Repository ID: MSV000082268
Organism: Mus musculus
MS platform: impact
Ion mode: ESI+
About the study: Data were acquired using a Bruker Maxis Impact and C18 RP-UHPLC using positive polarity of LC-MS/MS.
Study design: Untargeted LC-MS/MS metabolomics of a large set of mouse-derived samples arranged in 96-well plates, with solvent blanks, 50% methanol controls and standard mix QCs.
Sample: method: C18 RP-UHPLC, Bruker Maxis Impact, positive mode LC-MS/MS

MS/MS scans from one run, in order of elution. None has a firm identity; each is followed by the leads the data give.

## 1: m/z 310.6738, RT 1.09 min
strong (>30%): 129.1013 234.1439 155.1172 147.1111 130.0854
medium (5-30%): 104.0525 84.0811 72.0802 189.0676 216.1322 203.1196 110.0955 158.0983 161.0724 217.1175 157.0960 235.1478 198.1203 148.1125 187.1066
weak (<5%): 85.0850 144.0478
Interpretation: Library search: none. No confident formula. Small ions: 84.0811 C5H10N+, 72.0802 C4H10N+. Often a marker: 84.0811 (lysine or pipecolate immonium); isomers are possible.

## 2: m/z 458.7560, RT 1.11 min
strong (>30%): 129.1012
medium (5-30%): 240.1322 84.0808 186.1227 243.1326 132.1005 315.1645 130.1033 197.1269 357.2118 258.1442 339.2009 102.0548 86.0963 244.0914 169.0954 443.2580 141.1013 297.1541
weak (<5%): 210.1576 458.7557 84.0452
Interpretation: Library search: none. No confident formula. Small ions: 102.0548 C4H8NO2+, 86.0963 C5H12N+, 84.0808 C5H10N+. Often a marker: 84.0808 (lysine or pipecolate immonium); isomers are possible.

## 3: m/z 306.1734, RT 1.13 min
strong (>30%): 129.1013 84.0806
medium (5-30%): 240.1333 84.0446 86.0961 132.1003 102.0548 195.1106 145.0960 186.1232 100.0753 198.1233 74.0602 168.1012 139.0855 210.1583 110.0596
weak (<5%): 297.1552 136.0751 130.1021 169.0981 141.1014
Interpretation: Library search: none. No confident formula. Small ions: 102.0548 C4H8NO2+, 86.0961 C5H12N+, 84.0806 C5H10N+, 84.0446 C4H6NO+, 74.0602 C3H8NO+. Often a marker: 84.0806 (lysine or pipecolate immonium); isomers are possible.

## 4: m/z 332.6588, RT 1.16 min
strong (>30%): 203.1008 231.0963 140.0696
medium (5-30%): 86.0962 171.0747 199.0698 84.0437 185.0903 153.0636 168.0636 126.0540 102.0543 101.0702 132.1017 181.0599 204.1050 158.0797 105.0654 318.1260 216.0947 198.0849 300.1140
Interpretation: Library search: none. No confident formula. Small ions: 105.0654 C3H9N2O2+, 102.0543 C4H8NO2+, 101.0702 C4H9N2O+, 86.0962 C5H12N+, 84.0437 C4H6NO+. Often a marker: 86.0962 (leucine or isoleucine immonium), 84.0437 (glutamate or glutamine fragment); isomers are possible.

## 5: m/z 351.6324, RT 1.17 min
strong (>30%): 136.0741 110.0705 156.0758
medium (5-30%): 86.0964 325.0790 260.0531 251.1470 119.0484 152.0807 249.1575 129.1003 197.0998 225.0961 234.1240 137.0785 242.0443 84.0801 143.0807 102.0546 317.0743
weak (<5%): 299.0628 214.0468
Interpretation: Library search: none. No confident formula. Small ions: 143.0807 C6H11N2O2+, 110.0705 C5H8N3+, 102.0546 C4H8NO2+, 86.0964 C5H12N+, 84.0801 C5H10N+. Often a marker: 110.0705 (histidine immonium), 86.0964 (leucine or isoleucine immonium); isomers are possible.

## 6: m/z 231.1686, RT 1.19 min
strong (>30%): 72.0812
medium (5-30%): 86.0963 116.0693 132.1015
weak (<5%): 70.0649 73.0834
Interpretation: Likely formula C11H22N2O3 ([M+H]+, ion C11H23N2O3+). Class: Carboxylic acids and derivatives.
Fragment ions: 132.1015 C6H14NO2+ (C5H9NO lost) | 86.0963 C5H12N+ | 72.0812 C4H10N+ | 70.0649 C4H8N+

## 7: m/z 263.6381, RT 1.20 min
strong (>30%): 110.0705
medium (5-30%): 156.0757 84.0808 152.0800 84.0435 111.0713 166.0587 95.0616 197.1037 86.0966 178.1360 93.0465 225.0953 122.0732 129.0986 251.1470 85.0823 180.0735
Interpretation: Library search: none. No confident formula.

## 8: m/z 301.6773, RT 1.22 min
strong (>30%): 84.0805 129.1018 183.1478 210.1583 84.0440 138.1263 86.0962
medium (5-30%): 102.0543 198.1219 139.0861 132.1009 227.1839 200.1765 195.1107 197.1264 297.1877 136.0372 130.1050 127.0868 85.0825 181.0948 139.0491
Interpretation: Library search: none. No confident formula. Small ions: 86.0962 C5H12N+, 84.0805 C5H10N+, 84.0440 C4H6NO+. Often a marker: 86.0962 (leucine or isoleucine immonium), 84.0805 (lysine or pipecolate immonium), 84.0440 (glutamate or glutamine fragment); isomers are possible.

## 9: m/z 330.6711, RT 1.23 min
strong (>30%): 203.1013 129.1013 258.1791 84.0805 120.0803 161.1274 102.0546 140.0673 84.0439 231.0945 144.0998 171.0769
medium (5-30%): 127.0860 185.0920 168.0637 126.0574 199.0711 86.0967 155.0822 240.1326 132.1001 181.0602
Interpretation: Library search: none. No confident formula. Small ions: 102.0546 C4H8NO2+, 86.0967 C5H12N+, 84.0805 C5H10N+, 84.0439 C4H6NO+. Often a marker: 86.0967 (leucine or isoleucine immonium), 84.0805 (lysine or pipecolate immonium), 84.0439 (glutamate or glutamine fragment); isomers are possible.

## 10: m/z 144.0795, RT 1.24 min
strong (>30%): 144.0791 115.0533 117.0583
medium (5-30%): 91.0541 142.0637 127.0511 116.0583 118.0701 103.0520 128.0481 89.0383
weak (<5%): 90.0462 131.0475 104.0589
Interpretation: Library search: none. No confident formula. Small ions: 91.0541 C7H7+, 89.0383 C7H5+. Often a marker: 91.0541 (benzyl or tropylium); isomers are possible.

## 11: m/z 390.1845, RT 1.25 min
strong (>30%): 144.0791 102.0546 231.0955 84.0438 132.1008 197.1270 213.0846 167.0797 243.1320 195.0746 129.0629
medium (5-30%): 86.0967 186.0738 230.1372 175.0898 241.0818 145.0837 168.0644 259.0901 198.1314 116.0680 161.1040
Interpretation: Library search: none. No confident formula. Small ions: 102.0546 C4H8NO2+, 86.0967 C5H12N+, 84.0438 C4H6NO+. Often a marker: 86.0967 (leucine or isoleucine immonium), 84.0438 (glutamate or glutamine fragment); isomers are possible.

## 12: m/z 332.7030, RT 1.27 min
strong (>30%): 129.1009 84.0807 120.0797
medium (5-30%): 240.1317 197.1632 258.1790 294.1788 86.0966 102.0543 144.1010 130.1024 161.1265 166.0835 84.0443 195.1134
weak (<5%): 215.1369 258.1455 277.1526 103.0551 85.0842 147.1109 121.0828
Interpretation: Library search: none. No confident formula. Small ions: 102.0543 C4H8NO2+, 86.0966 C5H12N+, 84.0807 C5H10N+, 84.0443 C4H6NO+. Often a marker: 84.0807 (lysine or pipecolate immonium); isomers are possible.

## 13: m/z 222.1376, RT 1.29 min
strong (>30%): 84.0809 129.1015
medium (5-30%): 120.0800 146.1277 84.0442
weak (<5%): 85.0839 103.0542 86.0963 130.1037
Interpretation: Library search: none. No confident formula. Small ions: 84.0809 C5H10N+. Often a marker: 84.0809 (lysine or pipecolate immonium); isomers are possible.

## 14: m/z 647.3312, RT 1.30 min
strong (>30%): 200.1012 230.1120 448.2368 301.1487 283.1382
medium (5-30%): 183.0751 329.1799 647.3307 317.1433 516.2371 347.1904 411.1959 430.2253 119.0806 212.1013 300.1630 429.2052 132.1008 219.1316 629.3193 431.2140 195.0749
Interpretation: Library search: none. No confident formula. Mass differences fit H2O to 629.3193. Small ions: 119.0806 C4H11N2O2+.

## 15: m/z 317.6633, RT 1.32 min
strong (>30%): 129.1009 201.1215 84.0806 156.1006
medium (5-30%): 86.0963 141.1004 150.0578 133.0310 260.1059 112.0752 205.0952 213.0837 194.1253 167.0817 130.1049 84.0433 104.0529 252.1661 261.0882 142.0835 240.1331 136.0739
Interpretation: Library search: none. No confident formula. Small ions: 86.0963 C5H12N+, 84.0806 C5H10N+. Often a marker: 86.0963 (leucine or isoleucine immonium), 84.0806 (lysine or pipecolate immonium); isomers are possible.

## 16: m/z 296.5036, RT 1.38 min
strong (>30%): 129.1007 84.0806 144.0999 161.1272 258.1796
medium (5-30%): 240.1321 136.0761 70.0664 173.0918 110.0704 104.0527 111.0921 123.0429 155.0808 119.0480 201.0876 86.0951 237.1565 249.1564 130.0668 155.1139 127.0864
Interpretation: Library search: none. No confident formula. Small ions: 84.0806 C5H10N+. Often a marker: 84.0806 (lysine or pipecolate immonium); isomers are possible.

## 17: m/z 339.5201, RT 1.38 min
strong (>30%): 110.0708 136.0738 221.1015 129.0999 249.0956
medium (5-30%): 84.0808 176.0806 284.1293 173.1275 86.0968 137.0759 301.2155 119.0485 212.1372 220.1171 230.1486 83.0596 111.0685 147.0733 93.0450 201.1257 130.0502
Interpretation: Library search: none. No confident formula. Small ions: 130.0502 C5H8NO3+, 110.0708 C5H8N3+, 93.0450 C5H5N2+, 86.0968 C5H12N+, 84.0808 C5H10N+, 83.0596 C4H7N2+. Often a marker: 110.0708 (histidine immonium), 86.0968 (leucine or isoleucine immonium), 84.0808 (lysine or pipecolate immonium); isomers are possible.

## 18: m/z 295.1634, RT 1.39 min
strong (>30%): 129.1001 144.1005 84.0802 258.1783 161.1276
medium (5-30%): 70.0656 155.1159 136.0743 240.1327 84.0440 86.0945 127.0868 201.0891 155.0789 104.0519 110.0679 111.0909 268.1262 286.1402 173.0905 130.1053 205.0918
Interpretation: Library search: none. No confident formula. Small ions: 127.0868 C6H11N2O+, 111.0909 C6H11N2+, 84.0802 C5H10N+, 84.0440 C4H6NO+, 70.0656 C4H8N+. Often a marker: 84.0802 (lysine or pipecolate immonium), 84.0440 (glutamate or glutamine fragment), 70.0656 (proline immonium); isomers are possible.

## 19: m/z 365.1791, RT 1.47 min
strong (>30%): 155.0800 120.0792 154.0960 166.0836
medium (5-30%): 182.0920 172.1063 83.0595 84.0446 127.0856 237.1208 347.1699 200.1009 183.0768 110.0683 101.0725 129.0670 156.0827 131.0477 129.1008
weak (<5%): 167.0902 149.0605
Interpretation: Tentative composition C15H26N4NaO5+. Another ion of the same compound would help confirm this.
Fragment ions: 347.1699 C15H24N4NaO4+ (H2O lost) | 200.1009 C6H15N3NaO3+ | 183.0768 C8H11N2O3+ | 182.0920 C8H12N3O2+ | 172.1063 C5H15N3NaO2+ | 167.0902 C5H12N4NaO+ | 166.0836 C7H13NNaO2+ | 155.0800 C5H12N2NaO2+ | 154.0960 C5H13N3NaO+ | 149.0605 C9H9O2+ | 127.0856 C6H11N2O+ | 110.0683 C3H9N3Na+ | 84.0446 C4H6NO+ | 83.0595 C4H7N2+

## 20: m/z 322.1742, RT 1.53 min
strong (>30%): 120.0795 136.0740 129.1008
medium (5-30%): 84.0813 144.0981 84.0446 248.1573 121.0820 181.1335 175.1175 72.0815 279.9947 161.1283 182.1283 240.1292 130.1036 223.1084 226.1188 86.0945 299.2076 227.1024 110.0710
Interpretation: Ion formula C14H25N3NaO4+; adduct and structure open. Another ion of the same compound would help confirm this.

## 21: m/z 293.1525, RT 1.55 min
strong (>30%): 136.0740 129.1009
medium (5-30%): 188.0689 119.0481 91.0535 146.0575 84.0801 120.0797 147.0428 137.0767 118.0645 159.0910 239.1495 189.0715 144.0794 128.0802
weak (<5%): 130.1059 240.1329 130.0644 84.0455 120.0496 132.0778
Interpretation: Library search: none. No confident formula. Small ions: 159.0910 C10H11N2+, 118.0645 C8H8N+, 91.0535 C7H7+, 84.0801 C5H10N+. Often a marker: 91.0535 (benzyl or tropylium), 84.0801 (lysine or pipecolate immonium); isomers are possible.

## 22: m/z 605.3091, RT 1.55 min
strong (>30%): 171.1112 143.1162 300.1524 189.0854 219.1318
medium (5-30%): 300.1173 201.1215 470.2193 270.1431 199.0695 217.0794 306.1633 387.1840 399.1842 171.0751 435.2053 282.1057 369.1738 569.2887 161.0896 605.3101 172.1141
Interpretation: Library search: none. No confident formula. Mass differences fit 2 H2O to 569.2887.
